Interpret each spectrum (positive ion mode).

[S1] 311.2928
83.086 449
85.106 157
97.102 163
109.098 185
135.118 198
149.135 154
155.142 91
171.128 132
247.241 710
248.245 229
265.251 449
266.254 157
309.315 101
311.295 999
Likely formula C20H38O2 ([M+H]+, ion C20H39O2+). RT = 626 s

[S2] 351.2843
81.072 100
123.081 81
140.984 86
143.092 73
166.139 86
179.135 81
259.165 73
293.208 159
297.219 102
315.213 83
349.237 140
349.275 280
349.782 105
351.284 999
Ion formula C20H40NaO3+; adduct and structure open. Another ion of the same compound would help confirm this. RT = 626 s

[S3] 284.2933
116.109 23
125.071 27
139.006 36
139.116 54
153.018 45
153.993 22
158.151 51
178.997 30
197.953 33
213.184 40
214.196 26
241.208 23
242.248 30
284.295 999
Best ion formula, uncertain: C18H38NO+. RT = 627 s

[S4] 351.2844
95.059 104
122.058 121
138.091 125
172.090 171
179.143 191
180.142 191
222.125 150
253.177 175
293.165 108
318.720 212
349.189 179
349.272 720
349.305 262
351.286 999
Ion formula C20H40NaO3+; adduct and structure open. Another ion of the same compound would help confirm this. RT = 627 s

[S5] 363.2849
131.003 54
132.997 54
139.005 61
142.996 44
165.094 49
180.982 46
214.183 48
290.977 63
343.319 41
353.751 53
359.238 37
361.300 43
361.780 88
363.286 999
Best ion formula, uncertain: C21H40NaO3+. Another ion of the same compound would help confirm this. RT = 628 s

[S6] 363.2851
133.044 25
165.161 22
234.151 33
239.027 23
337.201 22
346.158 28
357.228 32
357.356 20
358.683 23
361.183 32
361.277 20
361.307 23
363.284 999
Best ion formula, uncertain: C21H40NaO3+. Another ion of the same compound would help confirm this. RT = 629 s

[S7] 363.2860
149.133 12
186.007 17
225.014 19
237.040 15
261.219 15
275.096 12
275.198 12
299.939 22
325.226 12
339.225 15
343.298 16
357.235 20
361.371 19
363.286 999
Best ion formula, uncertain: C21H40NaO3+. Another ion of the same compound would help confirm this. RT = 630 s

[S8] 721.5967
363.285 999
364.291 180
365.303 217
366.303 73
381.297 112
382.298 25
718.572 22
Best ion formula, uncertain: C44H81O7+. A better scan would help confirm this. Confidence 0.81. RT = 630 s.
Assigned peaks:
  363.285 C23H39O3+
  365.303 C23H41O3+
  381.297 C23H41O4+

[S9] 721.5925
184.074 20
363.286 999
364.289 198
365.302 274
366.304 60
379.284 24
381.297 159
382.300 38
Best ion formula, uncertain: C44H81O7+. A better scan would help confirm this. Confidence 0.81. RT = 631 s.
Assigned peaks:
  363.286 C23H39O3+
  365.302 C23H41O3+
  381.297 C23H41O4+

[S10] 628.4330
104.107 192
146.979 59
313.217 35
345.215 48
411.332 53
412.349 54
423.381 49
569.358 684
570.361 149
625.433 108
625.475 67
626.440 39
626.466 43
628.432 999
Tentatively the lipid LPC 24:1 (C32H64NO7P, [M+Na]+). A better scan would help confirm this. Confidence 0.65. RT = 633 s.
Assigned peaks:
  104.107 C5H14NO+
  313.217 C21H29O2+
  569.358 C29H55NaO7P+ loss of C3H9N
  628.432 C32H64NNaO7P+ precursor

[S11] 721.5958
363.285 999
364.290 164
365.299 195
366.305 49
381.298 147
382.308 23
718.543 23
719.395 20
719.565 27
Best ion formula, uncertain: C44H81O7+. A better scan would help confirm this. Confidence 0.80. RT = 633 s.
Assigned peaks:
  363.285 C23H39O3+
  365.299 C23H41O3+
  381.298 C23H41O4+

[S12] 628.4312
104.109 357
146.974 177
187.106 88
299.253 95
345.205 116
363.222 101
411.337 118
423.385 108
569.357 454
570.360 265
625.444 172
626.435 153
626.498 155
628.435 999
Best ion formula, uncertain: C32H64NNaO7P+. A better scan would help confirm this. RT = 634 s

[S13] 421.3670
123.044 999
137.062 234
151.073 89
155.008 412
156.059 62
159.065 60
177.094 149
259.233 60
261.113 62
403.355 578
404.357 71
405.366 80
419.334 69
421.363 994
Best ion formula, uncertain: C27H49O3+. Confidence 0.59. RT = 634 s.
Assigned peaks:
  123.044 C7H7O2+
  151.073 C9H11O2+
  403.355 C27H47O2+ loss of H2O
  421.363 C27H49O3+ precursor

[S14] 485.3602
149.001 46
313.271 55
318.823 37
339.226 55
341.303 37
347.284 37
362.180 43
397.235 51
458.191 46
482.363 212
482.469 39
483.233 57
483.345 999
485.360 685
Best ion formula, uncertain: C29H50NaO4+. Another ion of the same compound would help confirm this. RT = 635 s

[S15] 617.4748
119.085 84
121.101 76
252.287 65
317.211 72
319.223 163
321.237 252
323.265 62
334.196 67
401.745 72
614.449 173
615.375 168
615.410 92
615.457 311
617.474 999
Best ion formula, uncertain: C36H66NaO6+. A better scan would help confirm this. RT = 635 s

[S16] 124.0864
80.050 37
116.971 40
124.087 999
Likely formula C6H9N3 ([M+H]+, ion C6H10N3+). RT = 636 s

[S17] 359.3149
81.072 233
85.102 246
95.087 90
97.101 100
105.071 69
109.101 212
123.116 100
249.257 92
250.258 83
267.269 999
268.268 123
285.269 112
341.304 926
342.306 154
Probably MG 18:0, C21H42O4, as [M+H]+. Confidence 0.73. RT = 637 s.
Assigned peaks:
  85.102 C6H13+
  97.101 C7H13+
  105.071 C8H9+
  109.101 C8H13+
  123.116 C9H15+
  249.257 C18H33+ loss of C3H10O4
  267.269 C18H35O+ loss of C3H8O3
  341.304 C21H41O3+ loss of H2O

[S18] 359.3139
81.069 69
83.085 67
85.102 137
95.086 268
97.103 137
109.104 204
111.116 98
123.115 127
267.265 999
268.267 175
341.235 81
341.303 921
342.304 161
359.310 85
Probably MG 18:0, C21H42O4, as [M+H]+. Confidence 0.75. RT = 638 s.
Assigned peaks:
  81.069 C6H9+
  83.085 C6H11+
  85.102 C6H13+
  95.086 C7H11+
  111.116 C8H15+
  123.115 C9H15+
  267.265 C18H35O+ loss of C3H8O3
  341.303 C21H41O3+ loss of H2O
  359.310 C21H43O4+ precursor

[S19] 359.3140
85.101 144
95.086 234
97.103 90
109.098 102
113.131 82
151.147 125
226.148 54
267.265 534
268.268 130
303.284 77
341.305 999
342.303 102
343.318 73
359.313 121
Probably MG 18:0, C21H42O4, as [M+H]+. Confidence 0.75. RT = 639 s.
Assigned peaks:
  85.101 C6H13+
  95.086 C7H11+
  113.131 C8H17+
  151.147 C11H19+
  267.265 C18H35O+ loss of C3H8O3
  303.284 C18H39O3+ loss of C3H4O
  341.305 C21H41O3+ loss of H2O
  359.313 C21H43O4+ precursor

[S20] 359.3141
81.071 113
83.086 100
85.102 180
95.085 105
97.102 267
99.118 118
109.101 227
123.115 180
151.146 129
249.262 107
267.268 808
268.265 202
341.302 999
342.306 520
Probably MG 18:0, C21H42O4, as [M+H]+. Confidence 0.74. RT = 640 s.
Assigned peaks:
  81.071 C6H9+
  83.086 C6H11+
  85.102 C6H13+
  95.085 C7H11+
  97.102 C7H13+
  99.118 C7H15+
  109.101 C8H13+
  123.115 C9H15+
  151.146 C11H19+
  267.268 C18H35O+ loss of C3H8O3
  341.302 C21H41O3+ loss of H2O

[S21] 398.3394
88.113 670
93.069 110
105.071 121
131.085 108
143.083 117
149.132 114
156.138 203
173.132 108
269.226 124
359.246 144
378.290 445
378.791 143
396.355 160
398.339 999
Ion formula C27H44NO+; adduct and structure open. A better scan would help confirm this. Confidence 0.95. RT = 641 s.
Possible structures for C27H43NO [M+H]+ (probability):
  Solanidine, CC1CCC2C(C)C3C(CC4C5CC=C6CC(O)CCC6(C)C5CCC43C)N2C1, p=0.06
  amylamine-C22:6, CCC=CCC=CCC=CCC=CCC=CCC=CCCC(=O)NCCCCC, p=0.05
  not listed, p=0.89
Assigned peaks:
  88.113 C5H14N+
  93.069 C7H9+
  105.071 C8H9+
  131.085 C10H11+
  143.083 C11H11+
  149.132 C11H17+
  156.138 C9H18NO+
  173.132 C13H17+
  269.226 C20H29+ loss of C7H15NO
  398.339 C27H44NO+ precursor

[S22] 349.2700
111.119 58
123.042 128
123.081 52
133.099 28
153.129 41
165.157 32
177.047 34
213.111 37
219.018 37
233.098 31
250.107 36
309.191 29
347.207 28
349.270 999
Best ion formula, uncertain: C22H37O3+. A better scan would help confirm this. RT = 641 s

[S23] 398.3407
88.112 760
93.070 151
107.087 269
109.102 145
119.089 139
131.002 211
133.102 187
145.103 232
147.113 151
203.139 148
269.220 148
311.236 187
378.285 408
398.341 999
Ion formula C27H44NO+; adduct and structure open. RT = 642 s

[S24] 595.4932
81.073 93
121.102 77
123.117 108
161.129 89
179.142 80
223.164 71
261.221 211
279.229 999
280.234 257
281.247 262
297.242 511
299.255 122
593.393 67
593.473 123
Likely formula C36H66O6 ([M+H]+, ion C36H67O6+). Confidence 0.73. RT = 642 s.
Possible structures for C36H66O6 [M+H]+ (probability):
  CCCCCCC(O)CC1OC1CCCCCCCC(=O)OC(CC=CCCCCCCCC(=O)O)CCCCCC, p=0.07
  not listed, p=0.93
Assigned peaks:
  121.102 C9H13+
  123.117 C9H15+
  179.142 C12H19O+
  261.221 C18H29O+
  279.229 C18H31O2+
  281.247 C18H33O2+
  297.242 C18H33O3+
  299.255 C18H35O3+

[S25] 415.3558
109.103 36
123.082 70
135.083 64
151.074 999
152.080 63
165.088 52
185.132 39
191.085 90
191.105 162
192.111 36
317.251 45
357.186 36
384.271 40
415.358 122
Best ion formula, uncertain: C28H47O2+. Likely class: Prenol lipids. Confidence 0.82. RT = 644 s.
Possible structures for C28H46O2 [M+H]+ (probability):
  CC(C)=CCCC(C)CCCC(C)CCCC1(C)CCc2cc(O)c(C)c(C)c2O1, p=0.15
  CC(=CCCC1(C)CCc2cc(O)c(C)c(C)c2O1)CCCC(C)CCCC(C)C, p=0.11
  CC(=CCCC(C)CCCC1(C)CCc2cc(O)c(C)c(C)c2O1)CCCC(C)C, p=0.11
  CC(C)=CCCC(C)CCCC(C)CCCC1(C)CCc2c(C)c(O)cc(C)c2O1, p=0.07
  CC(=CCCC(C)CCCC1(C)CCc2c(C)c(O)cc(C)c2O1)CCCC(C)C, p=0.06
  not listed, p=0.50
Assigned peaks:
  123.082 C8H11O+
  151.074 C9H11O2+
  191.105 C12H15O2+
  415.358 C28H47O2+ precursor

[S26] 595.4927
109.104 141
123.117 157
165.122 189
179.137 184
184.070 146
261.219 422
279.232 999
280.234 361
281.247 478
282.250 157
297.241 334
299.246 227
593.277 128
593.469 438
Best ion formula, uncertain: C36H67O6+. Confidence 0.87. RT = 644 s.
Assigned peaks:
  123.117 C9H15+
  261.219 C18H29O+
  279.232 C18H31O2+
  281.247 C18H33O2+
  297.241 C18H33O3+

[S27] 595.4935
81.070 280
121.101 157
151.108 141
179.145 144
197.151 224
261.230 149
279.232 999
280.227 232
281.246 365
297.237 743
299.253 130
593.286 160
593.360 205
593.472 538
Best ion formula, uncertain: C36H67O6+. A better scan would help confirm this. RT = 645 s

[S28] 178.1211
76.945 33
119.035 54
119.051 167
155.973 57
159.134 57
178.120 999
Best ion formula, uncertain: C11H16NO+. A better scan would help confirm this. RT = 646 s

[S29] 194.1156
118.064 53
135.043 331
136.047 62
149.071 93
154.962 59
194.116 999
Best ion formula, uncertain: C11H16NO2+. Confidence 0.52. RT = 646 s.
Assigned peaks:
  118.064 C8H8N+ loss of C3H8O2
  135.043 C8H7O2+ loss of C3H9N
  194.116 C11H16NO2+ precursor

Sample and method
Organism or sample type: Mus musculus
Instrument: maXis
Study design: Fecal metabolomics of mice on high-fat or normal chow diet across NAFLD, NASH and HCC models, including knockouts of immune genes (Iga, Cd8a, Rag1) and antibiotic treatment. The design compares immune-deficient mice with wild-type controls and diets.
Extract: ethanol-water (9:1)
Antibiotics: none
Strain: C57Bl/6
Material: feces
Time: 6 months
Treatment: normal chow diet
Method: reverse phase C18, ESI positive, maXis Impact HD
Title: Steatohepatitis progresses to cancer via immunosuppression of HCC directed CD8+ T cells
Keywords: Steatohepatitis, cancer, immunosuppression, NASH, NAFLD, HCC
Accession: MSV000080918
